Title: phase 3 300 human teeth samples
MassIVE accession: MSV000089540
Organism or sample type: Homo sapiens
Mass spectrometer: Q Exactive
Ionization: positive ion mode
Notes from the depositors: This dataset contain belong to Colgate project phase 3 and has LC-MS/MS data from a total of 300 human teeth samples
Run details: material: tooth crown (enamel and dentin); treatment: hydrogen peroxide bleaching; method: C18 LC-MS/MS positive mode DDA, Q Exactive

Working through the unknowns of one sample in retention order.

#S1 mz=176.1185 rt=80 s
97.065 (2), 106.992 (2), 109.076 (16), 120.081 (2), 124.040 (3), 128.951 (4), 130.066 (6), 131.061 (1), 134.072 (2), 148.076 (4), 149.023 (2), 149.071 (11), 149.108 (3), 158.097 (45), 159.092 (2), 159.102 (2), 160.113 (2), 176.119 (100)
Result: Composition C10H14N3+; not identified further. This scan alone may not settle the call.

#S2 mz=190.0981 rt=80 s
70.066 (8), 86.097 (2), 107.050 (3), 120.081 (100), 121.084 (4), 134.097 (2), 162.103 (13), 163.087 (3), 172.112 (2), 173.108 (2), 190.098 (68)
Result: Tentative composition C10H12N3O+. This scan alone may not settle the call.
Assigned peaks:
190.098: C10H12N3O+ precursor
162.103: C9H12N3+ loss of CO
120.081: C8H10N+ loss of C2H2N2O
70.066: C4H8N+

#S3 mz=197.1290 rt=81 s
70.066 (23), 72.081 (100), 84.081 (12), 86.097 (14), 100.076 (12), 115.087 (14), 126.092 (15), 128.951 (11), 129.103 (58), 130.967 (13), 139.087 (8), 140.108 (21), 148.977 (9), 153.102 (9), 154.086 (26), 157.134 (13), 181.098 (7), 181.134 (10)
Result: Tentative composition C10H17N2O2+.
Assigned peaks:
181.098: C9H13N2O2+ loss of CH4
154.086: C8H12NO2+ loss of C2H5N
153.102: C8H13N2O+ loss of C2H4O
140.108: C8H14NO+ loss of C2H3NO
139.087: C7H11N2O+ loss of C3H6O
129.103: C6H13N2O+ loss of C4H4O
126.092: C7H12NO+ loss of C3H5NO
115.087: C5H11N2O+ loss of C5H6O
100.076: C5H10NO+ loss of C5H7NO
86.097: C5H12N+
84.081: C5H10N+
72.081: C4H10N+
70.066: C4H8N+

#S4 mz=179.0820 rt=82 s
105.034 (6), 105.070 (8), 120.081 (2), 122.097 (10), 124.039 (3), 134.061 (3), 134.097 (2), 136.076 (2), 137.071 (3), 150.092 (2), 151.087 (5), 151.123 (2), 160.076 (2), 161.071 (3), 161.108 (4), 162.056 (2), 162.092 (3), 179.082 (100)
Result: Tentative composition C9H11N2O2+.
Assigned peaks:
179.082: C9H11N2O2+ precursor
162.056: C9H8NO2+ loss of NH3
161.071: C9H9N2O+ loss of H2O
151.087: C8H11N2O+ loss of CO
137.071: C7H9N2O+ loss of C2H2O
136.076: C8H10NO+ loss of HNCO
134.061: C8H8NO+ loss of CH3NO
124.039: C6H6NO2+ loss of C3H5N
120.081: C8H10N+ loss of CHNO2
105.070: C8H9+ loss of CH2N2O2
105.034: C7H5O+ loss of C2H6N2O

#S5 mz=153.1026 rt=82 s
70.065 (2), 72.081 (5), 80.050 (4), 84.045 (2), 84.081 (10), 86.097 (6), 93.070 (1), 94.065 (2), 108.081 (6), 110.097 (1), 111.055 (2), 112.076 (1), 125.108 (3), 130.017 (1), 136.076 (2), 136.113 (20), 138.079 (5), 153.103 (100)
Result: C8H13N2O+; most likely C8H12N2O as [M+H]+. No structure assigned.
Assigned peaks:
153.103: C8H13N2O+ precursor
138.079: C7H10N2O+•
136.076: C8H10NO+ loss of NH3
125.108: C7H13N2+ loss of CO
112.076: C6H10NO+ loss of C2H3N
111.055: C5H7N2O+ loss of C3H6
110.097: C7H12N+ loss of HNCO
108.081: C7H10N+ loss of CH3NO
94.065: C6H8N+ loss of C2H5NO
93.070: C7H9+ loss of CH4N2O
86.097: C5H12N+ loss of C3HNO
84.081: C5H10N+ loss of C3H3NO
84.045: C4H6NO+ loss of C4H7N
80.050: C5H6N+ loss of C3H7NO
72.081: C4H10N+ loss of C4H3NO
70.065: C4H8N+ loss of C4H5NO

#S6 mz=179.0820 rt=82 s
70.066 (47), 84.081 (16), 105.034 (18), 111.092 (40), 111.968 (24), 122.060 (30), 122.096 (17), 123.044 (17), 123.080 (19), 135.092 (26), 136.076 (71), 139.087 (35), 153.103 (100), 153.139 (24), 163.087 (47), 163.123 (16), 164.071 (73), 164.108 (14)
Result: Tentative composition C9H11N2O2+. This scan alone may not settle the call.

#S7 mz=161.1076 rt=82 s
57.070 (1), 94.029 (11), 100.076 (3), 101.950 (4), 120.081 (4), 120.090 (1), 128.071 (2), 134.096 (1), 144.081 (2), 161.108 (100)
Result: Tentative composition C10H13N2+.

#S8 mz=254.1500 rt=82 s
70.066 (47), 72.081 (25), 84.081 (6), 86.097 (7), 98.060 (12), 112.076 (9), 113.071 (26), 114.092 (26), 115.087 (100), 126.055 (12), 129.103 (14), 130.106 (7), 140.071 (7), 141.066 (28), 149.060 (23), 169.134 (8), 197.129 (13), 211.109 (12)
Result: Tentative composition C12H20N3O3+.
Assigned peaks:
211.109: C10H15N2O3+ loss of C2H5N
197.129: C10H17N2O2+ loss of C2H3NO
169.134: C9H17N2O+ loss of C3H3NO2
149.060: C9H9O2+
141.066: C6H9N2O2+
140.071: C7H10NO2+
129.103: C6H13N2O+
126.055: C6H8NO2+
115.087: C5H11N2O+
114.092: C6H12NO+
113.071: C5H9N2O+
112.076: C6H10NO+
98.060: C5H8NO+
86.097: C5H12N+
84.081: C5H10N+
72.081: C4H10N+
70.066: C4H8N+

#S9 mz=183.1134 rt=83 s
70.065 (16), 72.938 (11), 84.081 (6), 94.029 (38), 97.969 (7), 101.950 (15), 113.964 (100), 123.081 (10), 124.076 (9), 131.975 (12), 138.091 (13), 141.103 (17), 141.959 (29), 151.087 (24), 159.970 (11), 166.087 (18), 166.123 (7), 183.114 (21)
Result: Tentative composition C9H15N2O2+. This scan alone may not settle the call. Much of the strong signal is not assigned to this ion.

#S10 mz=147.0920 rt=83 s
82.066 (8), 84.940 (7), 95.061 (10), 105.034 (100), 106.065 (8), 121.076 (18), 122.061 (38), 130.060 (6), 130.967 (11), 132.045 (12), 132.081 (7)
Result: Tentative composition C9H11N2+. Another ion of the same compound would help confirm this. Much of the strong signal is not assigned to this ion.

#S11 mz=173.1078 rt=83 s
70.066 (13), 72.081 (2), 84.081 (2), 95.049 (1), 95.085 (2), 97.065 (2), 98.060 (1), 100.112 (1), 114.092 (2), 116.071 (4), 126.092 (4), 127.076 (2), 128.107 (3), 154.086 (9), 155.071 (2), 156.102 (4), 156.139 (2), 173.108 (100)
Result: Small ions: 95.085 C7H11+. No formula scored well. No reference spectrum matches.

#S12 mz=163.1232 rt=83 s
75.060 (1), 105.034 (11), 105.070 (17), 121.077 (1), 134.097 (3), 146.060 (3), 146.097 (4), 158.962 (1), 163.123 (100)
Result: Tentative composition C10H15N2+.
Assigned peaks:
163.123: C10H15N2+ precursor
146.097: C10H12N+ loss of NH3
134.097: C9H12N+ loss of CH3N
121.077: C7H9N2+ loss of C3H6
105.070: C8H9+ loss of C2H6N2

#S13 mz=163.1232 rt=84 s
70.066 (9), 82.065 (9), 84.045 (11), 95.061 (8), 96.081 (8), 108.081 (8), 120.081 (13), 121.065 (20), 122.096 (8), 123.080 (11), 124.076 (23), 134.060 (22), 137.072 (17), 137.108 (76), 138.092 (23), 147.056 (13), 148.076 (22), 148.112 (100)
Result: Composition C10H15N2+; not identified further.

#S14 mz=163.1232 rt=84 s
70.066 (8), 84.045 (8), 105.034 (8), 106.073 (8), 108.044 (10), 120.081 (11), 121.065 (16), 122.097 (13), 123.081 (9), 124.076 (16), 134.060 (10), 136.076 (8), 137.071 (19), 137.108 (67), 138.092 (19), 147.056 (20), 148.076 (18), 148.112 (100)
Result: Composition C10H15N2+; not identified further.

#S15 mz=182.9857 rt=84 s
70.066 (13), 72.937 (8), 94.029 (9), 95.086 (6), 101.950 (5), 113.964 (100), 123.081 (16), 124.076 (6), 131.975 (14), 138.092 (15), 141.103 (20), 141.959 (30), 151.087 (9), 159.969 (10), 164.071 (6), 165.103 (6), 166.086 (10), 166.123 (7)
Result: Reads as iron adduct ion (FeC5H7N2O2+).

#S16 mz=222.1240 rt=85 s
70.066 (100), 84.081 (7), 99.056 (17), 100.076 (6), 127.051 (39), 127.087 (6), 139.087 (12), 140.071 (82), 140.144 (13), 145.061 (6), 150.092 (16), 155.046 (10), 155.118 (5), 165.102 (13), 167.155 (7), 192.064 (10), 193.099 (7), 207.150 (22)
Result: Tentative composition C11H16N3O2+.
Assigned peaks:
193.099: C10H13N2O2+ loss of CH3N
165.102: C9H13N2O+ loss of C2H3NO
155.118: C8H15N2O+ loss of C3HNO
150.092: C9H12NO+ loss of C2H4N2O
140.071: C7H10NO2+ loss of C4H6N2
139.087: C7H11N2O+ loss of C4H5NO
127.087: C6H11N2O+ loss of C5H5NO
127.051: C5H7N2O2+ loss of C6H9N
100.076: C5H10NO+
99.056: C4H7N2O+
84.081: C5H10N+
70.066: C4H8N+

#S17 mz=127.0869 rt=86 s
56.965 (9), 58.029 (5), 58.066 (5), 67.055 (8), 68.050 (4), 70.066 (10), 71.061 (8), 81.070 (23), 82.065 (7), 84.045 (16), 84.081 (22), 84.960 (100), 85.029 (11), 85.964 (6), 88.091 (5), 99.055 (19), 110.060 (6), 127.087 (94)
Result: Tentative composition C6H11N2O+.

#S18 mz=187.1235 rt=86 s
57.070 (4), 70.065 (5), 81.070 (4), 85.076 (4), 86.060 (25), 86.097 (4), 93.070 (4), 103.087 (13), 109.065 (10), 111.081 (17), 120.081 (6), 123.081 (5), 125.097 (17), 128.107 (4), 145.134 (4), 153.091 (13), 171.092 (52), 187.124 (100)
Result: Small ions: 171.092 C11H11N2+, 120.081 C8H10N+, 93.070 C7H9+, 81.070 C6H9+, 57.070 C4H9+. No formula scored well. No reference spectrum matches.

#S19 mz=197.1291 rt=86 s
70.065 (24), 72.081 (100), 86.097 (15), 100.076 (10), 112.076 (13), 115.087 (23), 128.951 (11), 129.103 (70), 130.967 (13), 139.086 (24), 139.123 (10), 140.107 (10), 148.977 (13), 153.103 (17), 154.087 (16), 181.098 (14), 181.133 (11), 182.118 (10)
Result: Tentative composition C10H17N2O2+.
Assigned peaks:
181.098: C9H13N2O2+ loss of CH4
154.087: C8H12NO2+ loss of C2H5N
153.103: C8H13N2O+ loss of C2H4O
140.107: C8H14NO+ loss of C2H3NO
139.123: C8H15N2+ loss of C2H2O2
139.086: C7H11N2O+ loss of C3H6O
129.103: C6H13N2O+ loss of C4H4O
115.087: C5H11N2O+ loss of C5H6O
112.076: C6H10NO+ loss of C4H7NO
100.076: C5H10NO+ loss of C5H7NO
86.097: C5H12N+
72.081: C4H10N+
70.065: C4H8N+

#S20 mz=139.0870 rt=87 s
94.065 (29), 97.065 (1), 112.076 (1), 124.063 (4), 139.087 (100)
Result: Tentative composition C7H11N2O+.
Assigned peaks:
139.087: C7H11N2O+ precursor
124.063: C6H8N2O+•
112.076: C6H10NO+ loss of HCN
97.065: C6H9O+ loss of CH2N2
94.065: C6H8N+ loss of CH3NO

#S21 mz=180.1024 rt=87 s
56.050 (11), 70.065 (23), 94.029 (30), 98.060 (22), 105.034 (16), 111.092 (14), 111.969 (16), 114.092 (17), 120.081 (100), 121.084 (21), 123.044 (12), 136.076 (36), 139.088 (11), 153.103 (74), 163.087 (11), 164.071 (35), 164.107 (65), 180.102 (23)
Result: C10H14NO2+; most likely C10H13NO2 as [M+H]+. No structure assigned.
Possible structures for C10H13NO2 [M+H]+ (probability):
0.16 Methyl l-phenylalaninate, COC(=O)C(N)Cc1ccccc1
0.84 none of these
Assigned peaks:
180.102: C10H14NO2+ precursor
164.071: C9H10NO2+ loss of CH4
136.076: C8H10NO+ loss of C2H4O
123.044: C7H7O2+ loss of C3H7N
120.081: C8H10N+ loss of C2H4O2
114.092: C6H12NO+ loss of C4H2O
105.034: C7H5O+ loss of C3H9NO
98.060: C5H8NO+ loss of C5H6O
94.029: C5H4NO+ loss of C5H10O
70.065: C4H8N+
56.050: C3H6N+

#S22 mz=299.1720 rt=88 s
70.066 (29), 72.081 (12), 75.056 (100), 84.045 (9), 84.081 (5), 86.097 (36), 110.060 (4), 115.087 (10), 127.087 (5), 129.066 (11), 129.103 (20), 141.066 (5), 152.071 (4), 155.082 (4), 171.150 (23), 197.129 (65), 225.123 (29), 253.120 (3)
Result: C13H23N4O4+; most likely C13H22N4O4 as [M+H]+. No structure assigned.
Assigned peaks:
225.123: C11H17N2O3+ loss of C2H6N2O
197.129: C10H17N2O2+
171.150: C9H19N2O+
141.066: C6H9N2O2+
129.103: C6H13N2O+
129.066: C5H9N2O2+
127.087: C6H11N2O+
115.087: C5H11N2O+
110.060: C6H8NO+
86.097: C5H12N+
84.081: C5H10N+
84.045: C4H6NO+
75.056: C2H7N2O+
72.081: C4H10N+
70.066: C4H8N+

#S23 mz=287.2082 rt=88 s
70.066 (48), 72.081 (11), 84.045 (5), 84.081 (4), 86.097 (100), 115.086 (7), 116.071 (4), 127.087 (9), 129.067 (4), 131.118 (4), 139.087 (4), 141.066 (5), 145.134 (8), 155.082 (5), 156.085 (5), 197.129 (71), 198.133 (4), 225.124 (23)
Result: Ranked ion formulas (unconfirmed): C13H27N4O3+ 0.55. If right, neutral C13H26N4O3, [M+H]+. Assuming C13H27N4O3+: main product ions: 197.129 C10H17N2O2+, 155.082 C7H11N2O2+, 145.134 C7H17N2O+, 141.066 C6H9N2O2+, 139.087 C7H11N2O+, 131.118 C6H15N2O+, 127.087 C6H11N2O+, 116.071 C5H10NO2+, 115.086 C5H11N2O+, 86.097 C5H12N+, 84.081 C5H10N+, 84.045 C4H6NO+, 72.081 C4H10N+, 70.066 C4H8N+. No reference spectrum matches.

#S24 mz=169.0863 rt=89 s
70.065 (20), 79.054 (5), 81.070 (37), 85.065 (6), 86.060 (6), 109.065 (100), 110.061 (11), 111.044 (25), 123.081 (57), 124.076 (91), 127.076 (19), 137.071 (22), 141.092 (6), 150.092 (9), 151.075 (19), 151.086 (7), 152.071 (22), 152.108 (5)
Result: Neutral losses: H2O to 151.075, C2H2O to 127.076, CH2O2 to 123.081, C2H4O2 to 109.065. Small ions: 141.092 C8H13O2+, 137.071 C7H9N2O+, 127.076 C7H11O2+, 124.076 C7H10NO+, 123.081 C8H11O+, 111.044 C6H7O2+, 110.061 C6H8NO+, 109.065 C7H9O+, 85.065 C5H9O+, 81.070 C6H9+. No formula scored well. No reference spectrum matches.

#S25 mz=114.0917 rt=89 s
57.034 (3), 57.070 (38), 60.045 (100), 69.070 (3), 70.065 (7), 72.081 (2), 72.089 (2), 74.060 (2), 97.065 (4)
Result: C6H12NO+; most likely C6H11NO as [M+H]+. No structure assigned.
Assigned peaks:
70.065: C4H8N+ loss of C2H4O
60.045: C2H6NO+ loss of C4H6
57.070: C4H9+ loss of C2H3NO
